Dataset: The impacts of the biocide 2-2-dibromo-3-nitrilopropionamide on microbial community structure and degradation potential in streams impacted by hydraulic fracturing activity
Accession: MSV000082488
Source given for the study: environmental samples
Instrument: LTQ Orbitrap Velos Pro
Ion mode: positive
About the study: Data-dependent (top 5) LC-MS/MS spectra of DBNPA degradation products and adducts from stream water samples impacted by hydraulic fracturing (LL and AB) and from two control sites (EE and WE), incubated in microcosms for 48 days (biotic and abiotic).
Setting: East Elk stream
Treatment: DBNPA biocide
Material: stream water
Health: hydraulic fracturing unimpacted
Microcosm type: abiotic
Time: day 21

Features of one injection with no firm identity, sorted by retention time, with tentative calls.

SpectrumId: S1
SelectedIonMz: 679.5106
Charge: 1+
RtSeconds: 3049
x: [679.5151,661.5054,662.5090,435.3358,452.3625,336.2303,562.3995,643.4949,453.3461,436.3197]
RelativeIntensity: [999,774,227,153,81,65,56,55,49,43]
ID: Tentatively O=C1CCCCC(=O)NCCCCCCNC(=O)CCCCC(=O)NCCCCCCNC(=O)CCCCC(=O)NCCCCCCN1 (C36H66N6O6, [M+H]+). (p = 0.63).
Fragment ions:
435.3358 C24H43N4O3+
436.3197 C24H42N3O4+
452.3625 C24H46N5O3+
453.3461 C24H45N4O4+
643.4949 C36H63N6O4+ (loss of 2 H2O)
661.5054 C36H65N6O5+ (loss of H2O)
679.5151 C36H67N6O6+ (precursor)
Candidates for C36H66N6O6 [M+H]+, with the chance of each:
O=C1CCCCC(=O)NCCCCCCNC(=O)CCCCC(=O)NCCCCCCNC(=O)CCCCC(=O)NCCCCCCN1 (0.63)
something else (0.37)

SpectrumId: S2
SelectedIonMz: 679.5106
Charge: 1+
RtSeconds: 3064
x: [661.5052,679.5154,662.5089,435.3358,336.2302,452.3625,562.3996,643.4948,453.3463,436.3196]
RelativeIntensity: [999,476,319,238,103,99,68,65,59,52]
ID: Tentatively O=C1CCCCC(=O)NCCCCCCNC(=O)CCCCC(=O)NCCCCCCNC(=O)CCCCC(=O)NCCCCCCN1 (C36H66N6O6, [M+H]+). (p = 0.63).
Fragment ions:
435.3358 C24H43N4O3+
436.3196 C24H42N3O4+
452.3625 C24H46N5O3+
453.3463 C24H45N4O4+
643.4948 C36H63N6O4+ (loss of 2 H2O)
661.5052 C36H65N6O5+ (loss of H2O)
679.5154 C36H67N6O6+ (precursor)
Candidates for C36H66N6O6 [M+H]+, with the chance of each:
O=C1CCCCC(=O)NCCCCCCNC(=O)CCCCC(=O)NCCCCCCNC(=O)CCCCC(=O)NCCCCCCN1 (0.63)
something else (0.37)

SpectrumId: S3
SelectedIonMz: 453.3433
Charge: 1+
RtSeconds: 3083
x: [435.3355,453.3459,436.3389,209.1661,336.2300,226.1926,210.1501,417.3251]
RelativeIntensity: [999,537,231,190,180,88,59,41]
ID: Tentatively O=C1CCCCC(=O)NCCCCCCNC(=O)CCCCC(=O)NCCCCCCN1 (C24H44N4O4, [M+H]+). Likely class: Lactams. (p = 0.65).
Fragment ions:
209.1661 C12H21N2O+
210.1501 C12H20NO2+
417.3251 C24H41N4O2+ (loss of 2 H2O)
435.3355 C24H43N4O3+ (loss of H2O)
453.3459 C24H45N4O4+ (precursor)
Candidates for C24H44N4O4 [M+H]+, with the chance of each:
O=C1CCCCC(=O)NCCCCCCNC(=O)CCCCC(=O)NCCCCCCN1 (0.65)
O=C1CCCCCNC(=O)CCCCCNC(=O)CCCCCNC(=O)CCCCCN1 (0.08)
something else (0.27)

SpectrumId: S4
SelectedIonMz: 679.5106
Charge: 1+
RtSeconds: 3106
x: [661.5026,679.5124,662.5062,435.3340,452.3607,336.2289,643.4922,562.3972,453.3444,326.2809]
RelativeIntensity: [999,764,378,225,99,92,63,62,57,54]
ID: Tentatively O=C1CCCCC(=O)NCCCCCCNC(=O)CCCCC(=O)NCCCCCCNC(=O)CCCCC(=O)NCCCCCCN1 (C36H66N6O6, [M+H]+). (p = 0.63).
Fragment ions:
326.2809 C18H36N3O2+
336.2289 C18H30N3O3+
435.3340 C24H43N4O3+
452.3607 C24H46N5O3+
453.3444 C24H45N4O4+
562.3972 C30H52N5O5+
643.4922 C36H63N6O4+ (loss of 2 H2O)
661.5026 C36H65N6O5+ (loss of H2O)
679.5124 C36H67N6O6+ (precursor)
Candidates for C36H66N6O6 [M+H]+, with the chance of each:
O=C1CCCCC(=O)NCCCCCCNC(=O)CCCCC(=O)NCCCCCCNC(=O)CCCCC(=O)NCCCCCCN1 (0.63)
something else (0.37)

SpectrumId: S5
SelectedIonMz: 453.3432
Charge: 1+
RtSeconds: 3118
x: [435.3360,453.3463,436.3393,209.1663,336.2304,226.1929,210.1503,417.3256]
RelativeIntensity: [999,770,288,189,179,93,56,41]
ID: Tentatively O=C1CCCCC(=O)NCCCCCCNC(=O)CCCCC(=O)NCCCCCCN1 (C24H44N4O4, [M+H]+). Likely class: Lactams. (p = 0.65).
Fragment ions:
209.1663 C12H21N2O+
210.1503 C12H20NO2+
435.3360 C24H43N4O3+ (loss of H2O)
453.3463 C24H45N4O4+ (precursor)
Candidates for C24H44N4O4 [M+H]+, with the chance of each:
O=C1CCCCC(=O)NCCCCCCNC(=O)CCCCC(=O)NCCCCCCN1 (0.65)
O=C1CCCCCNC(=O)CCCCCNC(=O)CCCCCNC(=O)CCCCCN1 (0.08)
something else (0.27)

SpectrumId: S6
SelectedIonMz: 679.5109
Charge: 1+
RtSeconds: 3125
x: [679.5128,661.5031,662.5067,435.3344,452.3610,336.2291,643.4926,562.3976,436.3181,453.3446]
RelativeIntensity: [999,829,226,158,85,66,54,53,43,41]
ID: Tentatively O=C1CCCCC(=O)NCCCCCCNC(=O)CCCCC(=O)NCCCCCCNC(=O)CCCCC(=O)NCCCCCCN1 (C36H66N6O6, [M+H]+). (p = 0.64).
Fragment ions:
336.2291 C18H30N3O3+
435.3344 C24H43N4O3+
436.3181 C24H42N3O4+
452.3610 C24H46N5O3+
453.3446 C24H45N4O4+
562.3976 C30H52N5O5+
643.4926 C36H63N6O4+ (loss of 2 H2O)
661.5031 C36H65N6O5+ (loss of H2O)
679.5128 C36H67N6O6+ (precursor)
Candidates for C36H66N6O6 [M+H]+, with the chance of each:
O=C1CCCCC(=O)NCCCCCCNC(=O)CCCCC(=O)NCCCCCCNC(=O)CCCCC(=O)NCCCCCCN1 (0.64)
something else (0.36)

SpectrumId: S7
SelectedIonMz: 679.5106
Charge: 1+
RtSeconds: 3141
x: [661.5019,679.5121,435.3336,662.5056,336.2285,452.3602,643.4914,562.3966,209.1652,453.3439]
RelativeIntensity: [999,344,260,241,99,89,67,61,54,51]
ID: Tentatively O=C1CCCCC(=O)NCCCCCCNC(=O)CCCCC(=O)NCCCCCCNC(=O)CCCCC(=O)NCCCCCCN1 (C36H66N6O6, [M+H]+). (p = 0.64).
Fragment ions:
209.1652 C12H21N2O+
336.2285 C18H30N3O3+
435.3336 C24H43N4O3+
452.3602 C24H46N5O3+
453.3439 C24H45N4O4+
562.3966 C30H52N5O5+
643.4914 C36H63N6O4+ (loss of 2 H2O)
661.5019 C36H65N6O5+ (loss of H2O)
679.5121 C36H67N6O6+ (precursor)
Candidates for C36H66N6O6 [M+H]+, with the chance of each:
O=C1CCCCC(=O)NCCCCCCNC(=O)CCCCC(=O)NCCCCCCNC(=O)CCCCC(=O)NCCCCCCN1 (0.64)
something else (0.36)

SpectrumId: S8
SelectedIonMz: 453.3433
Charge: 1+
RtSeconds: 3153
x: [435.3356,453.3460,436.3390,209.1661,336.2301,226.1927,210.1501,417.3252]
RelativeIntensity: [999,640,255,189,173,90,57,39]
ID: Tentatively O=C1CCCCC(=O)NCCCCCCNC(=O)CCCCC(=O)NCCCCCCN1 (C24H44N4O4, [M+H]+). Likely class: Lactams. (p = 0.65).
Fragment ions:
209.1661 C12H21N2O+
210.1501 C12H20NO2+
435.3356 C24H43N4O3+ (loss of H2O)
453.3460 C24H45N4O4+ (precursor)
Candidates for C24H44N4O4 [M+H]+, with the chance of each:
O=C1CCCCC(=O)NCCCCCCNC(=O)CCCCC(=O)NCCCCCCN1 (0.65)
O=C1CCCCCNC(=O)CCCCCNC(=O)CCCCCNC(=O)CCCCCN1 (0.08)
something else (0.27)

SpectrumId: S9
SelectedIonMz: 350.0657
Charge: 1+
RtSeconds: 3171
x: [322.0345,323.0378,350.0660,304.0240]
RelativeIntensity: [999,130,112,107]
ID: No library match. Formula candidates: C19H12NO6+ (score 0.29, explains 69%). Neutral losses: C2H4 to 322.0345, C2H6O to 304.0240.

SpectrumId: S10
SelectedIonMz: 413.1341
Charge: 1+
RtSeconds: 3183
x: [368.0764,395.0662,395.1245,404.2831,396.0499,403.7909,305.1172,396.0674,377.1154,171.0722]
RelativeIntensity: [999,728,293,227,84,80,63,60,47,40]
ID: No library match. No formula scored well. Neutral losses: H2O to 395.1245, C2H7N to 368.0764.

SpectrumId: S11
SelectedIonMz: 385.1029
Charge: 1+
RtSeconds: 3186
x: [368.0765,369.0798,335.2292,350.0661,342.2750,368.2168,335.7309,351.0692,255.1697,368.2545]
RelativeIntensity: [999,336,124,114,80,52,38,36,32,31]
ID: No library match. No formula scored well. Neutral losses: NH3 to 368.0765, H2O + NH3 to 350.0661.

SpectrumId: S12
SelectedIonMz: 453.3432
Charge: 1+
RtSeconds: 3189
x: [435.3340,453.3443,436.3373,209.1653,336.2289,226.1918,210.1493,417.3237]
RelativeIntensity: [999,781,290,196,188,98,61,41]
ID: Tentatively O=C1CCCCC(=O)NCCCCCCNC(=O)CCCCC(=O)NCCCCCCN1 (C24H44N4O4, [M+H]+). Likely class: Lactams. (p = 0.65).
Fragment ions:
209.1653 C12H21N2O+
210.1493 C12H20NO2+
226.1918 C12H24N3O+
336.2289 C18H30N3O3+
417.3237 C24H41N4O2+ (loss of 2 H2O)
435.3340 C24H43N4O3+ (loss of H2O)
453.3443 C24H45N4O4+ (precursor)
Candidates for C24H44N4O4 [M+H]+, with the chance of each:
O=C1CCCCC(=O)NCCCCCCNC(=O)CCCCC(=O)NCCCCCCN1 (0.65)
O=C1CCCCCNC(=O)CCCCCNC(=O)CCCCCNC(=O)CCCCCN1 (0.08)
something else (0.27)

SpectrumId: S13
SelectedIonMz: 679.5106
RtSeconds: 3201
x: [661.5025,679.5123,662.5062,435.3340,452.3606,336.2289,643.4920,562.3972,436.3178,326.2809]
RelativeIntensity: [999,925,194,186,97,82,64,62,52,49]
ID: Tentatively O=C1CCCCC(=O)NCCCCCCNC(=O)CCCCC(=O)NCCCCCCNC(=O)CCCCC(=O)NCCCCCCN1 (C36H66N6O6, [M+H]+). (p = 0.64).
Fragment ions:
326.2809 C18H36N3O2+
336.2289 C18H30N3O3+
435.3340 C24H43N4O3+
436.3178 C24H42N3O4+
452.3606 C24H46N5O3+
562.3972 C30H52N5O5+
643.4920 C36H63N6O4+ (loss of 2 H2O)
661.5025 C36H65N6O5+ (loss of H2O)
679.5123 C36H67N6O6+ (precursor)
Candidates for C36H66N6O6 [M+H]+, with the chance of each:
O=C1CCCCC(=O)NCCCCCCNC(=O)CCCCC(=O)NCCCCCCNC(=O)CCCCC(=O)NCCCCCCN1 (0.64)
something else (0.36)

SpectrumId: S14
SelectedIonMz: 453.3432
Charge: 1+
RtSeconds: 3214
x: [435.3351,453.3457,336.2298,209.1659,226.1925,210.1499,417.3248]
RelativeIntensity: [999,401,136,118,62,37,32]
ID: Tentatively O=C1CCCCC(=O)NCCCCCCNC(=O)CCCCC(=O)NCCCCCCN1 (C24H44N4O4, [M+H]+). Likely class: Lactams. (p = 0.64).
Fragment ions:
209.1659 C12H21N2O+
435.3351 C24H43N4O3+ (loss of H2O)
453.3457 C24H45N4O4+ (precursor)
Candidates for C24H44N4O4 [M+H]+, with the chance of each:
O=C1CCCCC(=O)NCCCCCCNC(=O)CCCCC(=O)NCCCCCCN1 (0.64)
O=C1CCCCCNC(=O)CCCCCNC(=O)CCCCCNC(=O)CCCCCN1 (0.08)
something else (0.28)

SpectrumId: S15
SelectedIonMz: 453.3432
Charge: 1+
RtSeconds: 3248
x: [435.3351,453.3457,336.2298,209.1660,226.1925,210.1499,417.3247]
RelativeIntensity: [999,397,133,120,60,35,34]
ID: Tentatively O=C1CCCCC(=O)NCCCCCCNC(=O)CCCCC(=O)NCCCCCCN1 (C24H44N4O4, [M+H]+). Likely class: Lactams. (p = 0.64).
Fragment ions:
209.1660 C12H21N2O+
435.3351 C24H43N4O3+ (loss of H2O)
453.3457 C24H45N4O4+ (precursor)
Candidates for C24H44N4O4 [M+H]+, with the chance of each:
O=C1CCCCC(=O)NCCCCCCNC(=O)CCCCC(=O)NCCCCCCN1 (0.64)
O=C1CCCCCNC(=O)CCCCCNC(=O)CCCCCNC(=O)CCCCCN1 (0.08)
something else (0.28)

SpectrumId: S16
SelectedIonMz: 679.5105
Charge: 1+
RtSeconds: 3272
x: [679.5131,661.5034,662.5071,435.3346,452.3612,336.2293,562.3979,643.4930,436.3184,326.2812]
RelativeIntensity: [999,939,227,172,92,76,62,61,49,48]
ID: Tentatively O=C1CCCCC(=O)NCCCCCCNC(=O)CCCCC(=O)NCCCCCCNC(=O)CCCCC(=O)NCCCCCCN1 (C36H66N6O6, [M+H]+). (p = 0.64).
Fragment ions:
326.2812 C18H36N3O2+
336.2293 C18H30N3O3+
435.3346 C24H43N4O3+
436.3184 C24H42N3O4+
452.3612 C24H46N5O3+
562.3979 C30H52N5O5+
643.4930 C36H63N6O4+ (loss of 2 H2O)
661.5034 C36H65N6O5+ (loss of H2O)
679.5131 C36H67N6O6+ (precursor)
Candidates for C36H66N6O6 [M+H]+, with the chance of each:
O=C1CCCCC(=O)NCCCCCCNC(=O)CCCCC(=O)NCCCCCCNC(=O)CCCCC(=O)NCCCCCCN1 (0.64)
something else (0.36)

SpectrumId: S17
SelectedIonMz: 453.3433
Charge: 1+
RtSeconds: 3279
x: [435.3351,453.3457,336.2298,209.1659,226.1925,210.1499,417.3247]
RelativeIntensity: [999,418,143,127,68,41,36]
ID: Tentatively O=C1CCCCC(=O)NCCCCCCNC(=O)CCCCC(=O)NCCCCCCN1 (C24H44N4O4, [M+H]+). Likely class: Lactams. (p = 0.65).
Fragment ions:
209.1659 C12H21N2O+
210.1499 C12H20NO2+
435.3351 C24H43N4O3+ (loss of H2O)
453.3457 C24H45N4O4+ (precursor)
Candidates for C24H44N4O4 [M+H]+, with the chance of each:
O=C1CCCCC(=O)NCCCCCCNC(=O)CCCCC(=O)NCCCCCCN1 (0.65)
O=C1CCCCCNC(=O)CCCCCNC(=O)CCCCCNC(=O)CCCCCN1 (0.08)
something else (0.27)

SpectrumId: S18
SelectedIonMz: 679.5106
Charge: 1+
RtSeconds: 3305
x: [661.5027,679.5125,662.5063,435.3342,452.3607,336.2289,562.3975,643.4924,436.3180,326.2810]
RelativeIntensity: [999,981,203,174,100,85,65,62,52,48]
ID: Tentatively O=C1CCCCC(=O)NCCCCCCNC(=O)CCCCC(=O)NCCCCCCNC(=O)CCCCC(=O)NCCCCCCN1 (C36H66N6O6, [M+H]+). (p = 0.64).
Fragment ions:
326.2810 C18H36N3O2+
336.2289 C18H30N3O3+
435.3342 C24H43N4O3+
436.3180 C24H42N3O4+
452.3607 C24H46N5O3+
562.3975 C30H52N5O5+
643.4924 C36H63N6O4+ (loss of 2 H2O)
661.5027 C36H65N6O5+ (loss of H2O)
679.5125 C36H67N6O6+ (precursor)
Candidates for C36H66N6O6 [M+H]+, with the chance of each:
O=C1CCCCC(=O)NCCCCCCNC(=O)CCCCC(=O)NCCCCCCNC(=O)CCCCC(=O)NCCCCCCN1 (0.64)
something else (0.36)

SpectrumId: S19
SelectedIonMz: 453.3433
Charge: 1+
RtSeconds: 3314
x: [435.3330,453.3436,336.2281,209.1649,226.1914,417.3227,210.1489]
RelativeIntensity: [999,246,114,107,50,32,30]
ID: Tentatively O=C1CCCCC(=O)NCCCCCCNC(=O)CCCCC(=O)NCCCCCCN1 (C24H44N4O4, [M+H]+). Likely class: Lactams. (p = 0.64).
Fragment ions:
209.1649 C12H21N2O+
226.1914 C12H24N3O+
336.2281 C18H30N3O3+
435.3330 C24H43N4O3+ (loss of H2O)
453.3436 C24H45N4O4+ (precursor)
Candidates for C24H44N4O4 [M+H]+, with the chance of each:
O=C1CCCCC(=O)NCCCCCCNC(=O)CCCCC(=O)NCCCCCCN1 (0.64)
O=C1CCCCCNC(=O)CCCCCNC(=O)CCCCCNC(=O)CCCCCN1 (0.08)
something else (0.28)

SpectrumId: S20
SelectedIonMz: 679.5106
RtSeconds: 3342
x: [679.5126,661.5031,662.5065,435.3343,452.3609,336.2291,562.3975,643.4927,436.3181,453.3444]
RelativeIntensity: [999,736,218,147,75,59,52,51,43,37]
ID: Tentatively O=C1CCCCC(=O)NCCCCCCNC(=O)CCCCC(=O)NCCCCCCNC(=O)CCCCC(=O)NCCCCCCN1 (C36H66N6O6, [M+H]+). (p = 0.63).
Fragment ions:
336.2291 C18H30N3O3+
435.3343 C24H43N4O3+
436.3181 C24H42N3O4+
452.3609 C24H46N5O3+
453.3444 C24H45N4O4+
562.3975 C30H52N5O5+
643.4927 C36H63N6O4+ (loss of 2 H2O)
661.5031 C36H65N6O5+ (loss of H2O)
679.5126 C36H67N6O6+ (precursor)
Candidates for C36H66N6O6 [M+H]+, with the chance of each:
O=C1CCCCC(=O)NCCCCCCNC(=O)CCCCC(=O)NCCCCCCNC(=O)CCCCC(=O)NCCCCCCN1 (0.63)
something else (0.37)

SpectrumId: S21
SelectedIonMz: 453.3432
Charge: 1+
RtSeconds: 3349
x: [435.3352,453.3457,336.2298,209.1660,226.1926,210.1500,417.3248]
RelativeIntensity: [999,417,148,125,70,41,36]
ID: Tentatively O=C1CCCCC(=O)NCCCCCCNC(=O)CCCCC(=O)NCCCCCCN1 (C24H44N4O4, [M+H]+). Likely class: Lactams. (p = 0.65).
Fragment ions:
209.1660 C12H21N2O+
210.1500 C12H20NO2+
435.3352 C24H43N4O3+ (loss of H2O)
453.3457 C24H45N4O4+ (precursor)
Candidates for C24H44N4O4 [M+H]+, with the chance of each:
O=C1CCCCC(=O)NCCCCCCNC(=O)CCCCC(=O)NCCCCCCN1 (0.65)
O=C1CCCCCNC(=O)CCCCCNC(=O)CCCCCNC(=O)CCCCCN1 (0.08)
something else (0.27)

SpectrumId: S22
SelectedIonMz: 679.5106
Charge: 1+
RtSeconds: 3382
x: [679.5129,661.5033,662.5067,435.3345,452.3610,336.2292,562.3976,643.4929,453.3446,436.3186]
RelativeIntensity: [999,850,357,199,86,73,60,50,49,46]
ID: Tentatively O=C1CCCCC(=O)NCCCCCCNC(=O)CCCCC(=O)NCCCCCCNC(=O)CCCCC(=O)NCCCCCCN1 (C36H66N6O6, [M+H]+). (p = 0.62).
Fragment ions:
336.2292 C18H30N3O3+
435.3345 C24H43N4O3+
436.3186 C24H42N3O4+
452.3610 C24H46N5O3+
453.3446 C24H45N4O4+
562.3976 C30H52N5O5+
643.4929 C36H63N6O4+ (loss of 2 H2O)
661.5033 C36H65N6O5+ (loss of H2O)
679.5129 C36H67N6O6+ (precursor)
Candidates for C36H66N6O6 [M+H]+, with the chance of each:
O=C1CCCCC(=O)NCCCCCCNC(=O)CCCCC(=O)NCCCCCCNC(=O)CCCCC(=O)NCCCCCCN1 (0.62)
something else (0.38)

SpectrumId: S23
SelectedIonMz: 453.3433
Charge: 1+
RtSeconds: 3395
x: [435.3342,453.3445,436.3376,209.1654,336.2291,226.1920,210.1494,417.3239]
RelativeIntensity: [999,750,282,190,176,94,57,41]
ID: Tentatively O=C1CCCCC(=O)NCCCCCCNC(=O)CCCCC(=O)NCCCCCCN1 (C24H44N4O4, [M+H]+). Likely class: Lactams. (p = 0.65).
Fragment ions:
209.1654 C12H21N2O+
210.1494 C12H20NO2+
226.1920 C12H24N3O+
336.2291 C18H30N3O3+
417.3239 C24H41N4O2+ (loss of 2 H2O)
435.3342 C24H43N4O3+ (loss of H2O)
453.3445 C24H45N4O4+ (precursor)
Candidates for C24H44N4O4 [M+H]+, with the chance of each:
O=C1CCCCC(=O)NCCCCCCNC(=O)CCCCC(=O)NCCCCCCN1 (0.65)
O=C1CCCCCNC(=O)CCCCCNC(=O)CCCCCNC(=O)CCCCCN1 (0.08)
something else (0.27)

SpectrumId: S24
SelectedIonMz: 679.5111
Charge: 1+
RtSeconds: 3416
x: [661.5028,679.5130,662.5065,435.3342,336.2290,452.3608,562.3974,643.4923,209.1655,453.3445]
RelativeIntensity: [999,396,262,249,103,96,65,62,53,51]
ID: Tentatively O=C1CCCCC(=O)NCCCCCCNC(=O)CCCCC(=O)NCCCCCCNC(=O)CCCCC(=O)NCCCCCCN1 (C36H66N6O6, [M+H]+). (p = 0.64).
Fragment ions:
209.1655 C12H21N2O+
336.2290 C18H30N3O3+
435.3342 C24H43N4O3+
452.3608 C24H46N5O3+
453.3445 C24H45N4O4+
562.3974 C30H52N5O5+
643.4923 C36H63N6O4+ (loss of 2 H2O)
661.5028 C36H65N6O5+ (loss of H2O)
679.5130 C36H67N6O6+ (precursor)
Candidates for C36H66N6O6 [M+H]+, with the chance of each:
O=C1CCCCC(=O)NCCCCCCNC(=O)CCCCC(=O)NCCCCCCNC(=O)CCCCC(=O)NCCCCCCN1 (0.64)
something else (0.36)

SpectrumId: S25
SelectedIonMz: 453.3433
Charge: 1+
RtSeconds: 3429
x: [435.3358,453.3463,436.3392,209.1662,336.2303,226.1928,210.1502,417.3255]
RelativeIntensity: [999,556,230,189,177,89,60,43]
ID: Tentatively O=C1CCCCC(=O)NCCCCCCNC(=O)CCCCC(=O)NCCCCCCN1 (C24H44N4O4, [M+H]+). Likely class: Lactams. (p = 0.65).
Fragment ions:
209.1662 C12H21N2O+
210.1502 C12H20NO2+
435.3358 C24H43N4O3+ (loss of H2O)
453.3463 C24H45N4O4+ (precursor)
Candidates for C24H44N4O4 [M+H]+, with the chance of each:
O=C1CCCCC(=O)NCCCCCCNC(=O)CCCCC(=O)NCCCCCCN1 (0.65)
O=C1CCCCCNC(=O)CCCCCNC(=O)CCCCCNC(=O)CCCCCN1 (0.08)
something else (0.27)

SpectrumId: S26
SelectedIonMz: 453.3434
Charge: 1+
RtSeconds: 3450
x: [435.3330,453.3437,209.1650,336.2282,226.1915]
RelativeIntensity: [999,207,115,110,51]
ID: Tentatively O=C1CCCCC(=O)NCCCCCCNC(=O)CCCCC(=O)NCCCCCCN1 (C24H44N4O4, [M+H]+). Likely class: Lactams. (p = 0.64).
Fragment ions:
209.1650 C12H21N2O+
226.1915 C12H24N3O+
336.2282 C18H30N3O3+
435.3330 C24H43N4O3+ (loss of H2O)
453.3437 C24H45N4O4+ (precursor)
Candidates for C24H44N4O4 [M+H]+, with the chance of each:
O=C1CCCCC(=O)NCCCCCCNC(=O)CCCCC(=O)NCCCCCCN1 (0.64)
O=C1CCCCCNC(=O)CCCCCNC(=O)CCCCCNC(=O)CCCCCN1 (0.08)
something else (0.28)

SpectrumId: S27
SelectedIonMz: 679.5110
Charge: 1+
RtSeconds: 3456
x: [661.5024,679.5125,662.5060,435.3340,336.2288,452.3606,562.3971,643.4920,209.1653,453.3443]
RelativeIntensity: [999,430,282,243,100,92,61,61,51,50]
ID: Tentatively O=C1CCCCC(=O)NCCCCCCNC(=O)CCCCC(=O)NCCCCCCNC(=O)CCCCC(=O)NCCCCCCN1 (C36H66N6O6, [M+H]+). (p = 0.64).
Fragment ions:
209.1653 C12H21N2O+
336.2288 C18H30N3O3+
435.3340 C24H43N4O3+
452.3606 C24H46N5O3+
453.3443 C24H45N4O4+
562.3971 C30H52N5O5+
643.4920 C36H63N6O4+ (loss of 2 H2O)
661.5024 C36H65N6O5+ (loss of H2O)
679.5125 C36H67N6O6+ (precursor)
Candidates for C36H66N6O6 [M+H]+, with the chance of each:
O=C1CCCCC(=O)NCCCCCCNC(=O)CCCCC(=O)NCCCCCCNC(=O)CCCCC(=O)NCCCCCCN1 (0.64)
something else (0.36)

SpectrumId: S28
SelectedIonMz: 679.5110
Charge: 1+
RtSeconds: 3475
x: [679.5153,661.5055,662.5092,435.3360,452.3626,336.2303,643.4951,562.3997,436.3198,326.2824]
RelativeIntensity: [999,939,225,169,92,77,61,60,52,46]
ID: Tentatively O=C1CCCCC(=O)NCCCCCCNC(=O)CCCCC(=O)NCCCCCCNC(=O)CCCCC(=O)NCCCCCCN1 (C36H66N6O6, [M+H]+). (p = 0.64).
Fragment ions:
435.3360 C24H43N4O3+
436.3198 C24H42N3O4+
452.3626 C24H46N5O3+
643.4951 C36H63N6O4+ (loss of 2 H2O)
661.5055 C36H65N6O5+ (loss of H2O)
679.5153 C36H67N6O6+ (precursor)
Candidates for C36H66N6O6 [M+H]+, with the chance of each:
O=C1CCCCC(=O)NCCCCCCNC(=O)CCCCC(=O)NCCCCCCNC(=O)CCCCC(=O)NCCCCCCN1 (0.64)
something else (0.36)

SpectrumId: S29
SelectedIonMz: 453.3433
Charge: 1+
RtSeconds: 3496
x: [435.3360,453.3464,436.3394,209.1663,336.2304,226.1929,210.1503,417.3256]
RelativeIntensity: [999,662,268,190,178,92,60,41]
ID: Tentatively O=C1CCCCC(=O)NCCCCCCNC(=O)CCCCC(=O)NCCCCCCN1 (C24H44N4O4, [M+H]+). Likely class: Lactams. (p = 0.65).
Fragment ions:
209.1663 C12H21N2O+
210.1503 C12H20NO2+
435.3360 C24H43N4O3+ (loss of H2O)
453.3464 C24H45N4O4+ (precursor)
Candidates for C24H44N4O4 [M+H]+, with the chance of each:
O=C1CCCCC(=O)NCCCCCCNC(=O)CCCCC(=O)NCCCCCCN1 (0.65)
O=C1CCCCCNC(=O)CCCCCNC(=O)CCCCCNC(=O)CCCCCN1 (0.08)
something else (0.27)

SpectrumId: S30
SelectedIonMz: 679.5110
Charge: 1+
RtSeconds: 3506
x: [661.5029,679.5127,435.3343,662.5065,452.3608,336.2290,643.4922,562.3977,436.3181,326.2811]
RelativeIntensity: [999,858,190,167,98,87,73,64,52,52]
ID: Tentatively O=C1CCCCC(=O)NCCCCCCNC(=O)CCCCC(=O)NCCCCCCNC(=O)CCCCC(=O)NCCCCCCN1 (C36H66N6O6, [M+H]+). (p = 0.64).
Fragment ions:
326.2811 C18H36N3O2+
336.2290 C18H30N3O3+
435.3343 C24H43N4O3+
436.3181 C24H42N3O4+
452.3608 C24H46N5O3+
562.3977 C30H52N5O5+
643.4922 C36H63N6O4+ (loss of 2 H2O)
661.5029 C36H65N6O5+ (loss of H2O)
679.5127 C36H67N6O6+ (precursor)
Candidates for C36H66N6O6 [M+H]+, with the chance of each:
O=C1CCCCC(=O)NCCCCCCNC(=O)CCCCC(=O)NCCCCCCNC(=O)CCCCC(=O)NCCCCCCN1 (0.64)
something else (0.36)

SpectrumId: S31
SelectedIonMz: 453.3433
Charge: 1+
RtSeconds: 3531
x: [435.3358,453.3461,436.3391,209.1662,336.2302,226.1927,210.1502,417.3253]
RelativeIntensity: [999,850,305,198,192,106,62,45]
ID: Tentatively O=C1CCCCC(=O)NCCCCCCNC(=O)CCCCC(=O)NCCCCCCN1 (C24H44N4O4, [M+H]+). Likely class: Lactams. (p = 0.65).
Fragment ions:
209.1662 C12H21N2O+
210.1502 C12H20NO2+
417.3253 C24H41N4O2+ (loss of 2 H2O)
435.3358 C24H43N4O3+ (loss of H2O)
453.3461 C24H45N4O4+ (precursor)
Candidates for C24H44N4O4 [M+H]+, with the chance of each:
O=C1CCCCC(=O)NCCCCCCNC(=O)CCCCC(=O)NCCCCCCN1 (0.65)
O=C1CCCCCNC(=O)CCCCCNC(=O)CCCCCNC(=O)CCCCCN1 (0.08)
something else (0.27)

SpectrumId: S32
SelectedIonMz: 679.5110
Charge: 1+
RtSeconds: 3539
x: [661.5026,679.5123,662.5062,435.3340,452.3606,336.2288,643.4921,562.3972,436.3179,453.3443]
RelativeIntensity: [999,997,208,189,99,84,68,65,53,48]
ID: Tentatively O=C1CCCCC(=O)NCCCCCCNC(=O)CCCCC(=O)NCCCCCCNC(=O)CCCCC(=O)NCCCCCCN1 (C36H66N6O6, [M+H]+). (p = 0.64).
Fragment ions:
336.2288 C18H30N3O3+
435.3340 C24H43N4O3+
436.3179 C24H42N3O4+
452.3606 C24H46N5O3+
453.3443 C24H45N4O4+
562.3972 C30H52N5O5+
643.4921 C36H63N6O4+ (loss of 2 H2O)
661.5026 C36H65N6O5+ (loss of H2O)
679.5123 C36H67N6O6+ (precursor)
Candidates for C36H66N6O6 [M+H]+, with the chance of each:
O=C1CCCCC(=O)NCCCCCCNC(=O)CCCCC(=O)NCCCCCCNC(=O)CCCCC(=O)NCCCCCCN1 (0.64)
something else (0.36)

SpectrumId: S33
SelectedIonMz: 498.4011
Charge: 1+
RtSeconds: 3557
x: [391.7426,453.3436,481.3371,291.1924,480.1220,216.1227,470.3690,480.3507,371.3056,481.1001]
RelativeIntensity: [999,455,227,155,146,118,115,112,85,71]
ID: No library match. No formula scored well. Neutral losses: C2H4 to 470.3690, C2H7N to 453.3436.

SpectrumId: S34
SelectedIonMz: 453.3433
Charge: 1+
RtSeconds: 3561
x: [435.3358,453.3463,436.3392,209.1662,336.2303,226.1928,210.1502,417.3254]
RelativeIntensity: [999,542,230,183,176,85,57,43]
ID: Tentatively O=C1CCCCC(=O)NCCCCCCNC(=O)CCCCC(=O)NCCCCCCN1 (C24H44N4O4, [M+H]+). Likely class: Lactams. (p = 0.65).
Fragment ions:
209.1662 C12H21N2O+
210.1502 C12H20NO2+
435.3358 C24H43N4O3+ (loss of H2O)
453.3463 C24H45N4O4+ (precursor)
Candidates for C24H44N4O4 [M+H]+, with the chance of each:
O=C1CCCCC(=O)NCCCCCCNC(=O)CCCCC(=O)NCCCCCCN1 (0.65)
O=C1CCCCCNC(=O)CCCCCNC(=O)CCCCCNC(=O)CCCCCN1 (0.08)
something else (0.27)
